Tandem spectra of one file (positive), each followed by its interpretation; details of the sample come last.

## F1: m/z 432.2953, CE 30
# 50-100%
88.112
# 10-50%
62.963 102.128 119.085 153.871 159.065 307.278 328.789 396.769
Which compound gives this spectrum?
Tentative composition C22H42NO7+. The spectrum may be mixed. tR 1133 s.
Possible structures for C22H38O7 [M+NH4]+ (probability): Ascorbyl palmitate, CCCCCCCCCCCCCCCC(=O)OCC(O)C1OC(=O)C(O)=C1O, p=0.14; something else, p=0.86

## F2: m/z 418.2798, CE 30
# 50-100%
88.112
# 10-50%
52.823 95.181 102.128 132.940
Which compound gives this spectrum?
Tentative composition C21H40NO7+. This scan alone may not settle the call. The spectrum may be mixed. tR 1134 s.

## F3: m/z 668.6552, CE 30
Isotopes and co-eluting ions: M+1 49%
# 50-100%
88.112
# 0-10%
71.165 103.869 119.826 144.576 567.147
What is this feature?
Tentative composition C42H86NO4+. tR 1134 s.

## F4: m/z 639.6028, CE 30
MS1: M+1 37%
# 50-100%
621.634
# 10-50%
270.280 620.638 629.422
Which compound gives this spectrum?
Likely inorganic or metal-containing ion. tR 1134 s.

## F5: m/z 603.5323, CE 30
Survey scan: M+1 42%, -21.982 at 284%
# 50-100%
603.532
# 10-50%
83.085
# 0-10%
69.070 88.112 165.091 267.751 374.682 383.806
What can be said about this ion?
Tentative composition C37H72NaO4+. Another ion of the same compound would help confirm this. tR 1134 s.

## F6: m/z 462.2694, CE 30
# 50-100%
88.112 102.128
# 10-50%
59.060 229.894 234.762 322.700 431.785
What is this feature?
Low-mass fragments fit 102.128 C6H16N+, 88.112 C5H14N+, 59.060 C2H7N2+. The spectrum may be mixed. tR 1134 s.

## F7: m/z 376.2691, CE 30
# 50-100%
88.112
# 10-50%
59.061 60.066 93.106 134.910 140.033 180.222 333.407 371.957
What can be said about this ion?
Tentative composition C19H38NO6+. This scan alone may not settle the call. Some main peaks are unassigned, so the spectrum may be mixed. The spectrum may be mixed. tR 1134 s.

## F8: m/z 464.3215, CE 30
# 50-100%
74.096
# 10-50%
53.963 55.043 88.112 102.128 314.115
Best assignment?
Low-mass fragments fit 102.128 C6H16N+, 88.112 C5H14N+, 74.096 C4H12N+. Tentative formulas, best first: C23H46NO8+, score 0.56. The spectrum may be mixed. tR 1134 s.

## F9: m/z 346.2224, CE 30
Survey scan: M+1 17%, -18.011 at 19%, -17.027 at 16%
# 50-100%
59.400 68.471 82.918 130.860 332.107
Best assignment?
Tentative composition C17H32NO6+. This scan alone may not settle the call. Some main peaks are unassigned, so the spectrum may be mixed. tR 1135 s.

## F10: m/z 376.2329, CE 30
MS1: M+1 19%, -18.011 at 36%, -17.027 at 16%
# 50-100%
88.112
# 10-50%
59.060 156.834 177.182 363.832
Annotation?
Tentative composition C18H34NO7+. Another ion of the same compound would help confirm this. Some main peaks are unassigned, so the spectrum may be mixed. tR 1135 s.

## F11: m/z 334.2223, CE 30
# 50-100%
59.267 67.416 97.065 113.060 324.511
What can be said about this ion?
Composition C16H32NO6+; not identified further. This scan alone may not settle the call. The spectrum may be mixed. tR 1135 s.

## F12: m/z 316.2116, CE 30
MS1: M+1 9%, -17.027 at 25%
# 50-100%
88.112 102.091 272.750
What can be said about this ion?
Tentative composition C16H30NO5+. tR 1135 s.

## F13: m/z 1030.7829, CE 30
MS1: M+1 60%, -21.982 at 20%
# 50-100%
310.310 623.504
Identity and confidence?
[M+H]+ of C61H108NO9P; a weak lead is CCC=CCC=CCC=CCC=CCC=CCCCC(=O)OCC(COP(=O)(O)OCCNC(=O)CCCCCCCCCCCCCCCCC)OC(=O)CCCCCCCCCC=CCCCCCC or something close to it. Class: Glycerophospholipids. This scan alone may not settle the call. tR 1135 s.
Possible structures for C61H108NO9P [M+H]+ (probability): CCC=CCC=CCC=CCC=CCC=CCCCC(=O)OC(COC(=O)CCCCC=CCCCCCCCCCCC)COP(=O)(O)OCCNC(=O)CCCCCCCCCCCCCCCCC, p=0.12; CCC=CCC=CCC=CCC=CCC=CCCCC(=O)OCC(COP(=O)(O)OCCNC(=O)CCCCCCCCCCCCCCCCC)OC(=O)CCCCCCCC=CCCCCCCCC, p=0.05; CCC=CCC=CCC=CCC=CCC=CCCCC(=O)OCC(COP(=O)(O)OCCNC(=O)CCCCCCCCCCCCCCCCC)OC(=O)CCCCCCCCCC=CCCCCCC, p=0.05; CCC=CCC=CCC=CCC=CCC=CCCCC(=O)OC(COC(=O)CCCCCCCC=CCCCCCCCC)COP(=O)(O)OCCNC(=O)CCCCCCCCCCCCCCCCC, p=0.05; CCC=CCC=CCC=CCC=CCC=CCCCC(=O)OCC(COP(=O)(O)OCCNC(=O)CCCCCCCCCCCCCCCCC)OC(=O)CCCCC=CCCCCCCCCCCC, p=0.04; something else, p=0.69

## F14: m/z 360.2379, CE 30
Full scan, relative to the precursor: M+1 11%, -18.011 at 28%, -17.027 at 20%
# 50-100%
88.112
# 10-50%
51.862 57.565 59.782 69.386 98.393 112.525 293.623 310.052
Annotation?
Tentative composition C18H34NO6+. This scan alone may not settle the call. Some main peaks are unassigned, so the spectrum may be mixed. tR 1135 s.

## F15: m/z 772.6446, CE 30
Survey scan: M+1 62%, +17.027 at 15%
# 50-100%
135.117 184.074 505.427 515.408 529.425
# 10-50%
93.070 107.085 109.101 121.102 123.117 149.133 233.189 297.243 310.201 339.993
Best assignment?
Low-mass fragments fit 135.117 C10H15+, 123.117 C9H15+, 109.101 C8H13+, 107.085 C8H11+, 93.070 C7H9+. tR 1135 s.

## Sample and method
Sample origin: Caenorhabditis elegans
Mass spectrometer: Thermo Orbitrap ID-X Tribrid
Sample: material: whole worms (day 1 adults); genotype: osm-8(dr170) mutant; method: positive mode lipidomics, C18; time: day 1 adult; medium: NGM plates with OP50, 51 mM NaCl; chromatography: Reversed phase; Thermo Accucore Vanquish C18+ UHPLC (100 x 2.1mm, 1.5um)
Dataset: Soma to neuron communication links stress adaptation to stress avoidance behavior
